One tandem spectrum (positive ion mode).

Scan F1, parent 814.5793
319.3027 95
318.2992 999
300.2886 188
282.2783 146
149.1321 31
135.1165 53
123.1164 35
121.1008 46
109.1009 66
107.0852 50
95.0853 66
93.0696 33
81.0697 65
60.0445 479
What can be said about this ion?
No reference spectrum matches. No formula scored well. Small ions: 135.1165 C10H15+, 109.1009 C8H13+, 95.0853 C7H11+, 81.0697 C6H9+, 60.0445 C2H6NO+. Retention time: 6.0 min.

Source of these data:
Species: Alternaria
Acquired on: Q Exactive
Preparation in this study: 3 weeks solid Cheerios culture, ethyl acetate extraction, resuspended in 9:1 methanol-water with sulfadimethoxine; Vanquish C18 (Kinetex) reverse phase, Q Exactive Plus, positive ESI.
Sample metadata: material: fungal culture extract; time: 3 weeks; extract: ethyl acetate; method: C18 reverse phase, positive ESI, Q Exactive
Dataset: Chemical and Genetic Fungal Diversity
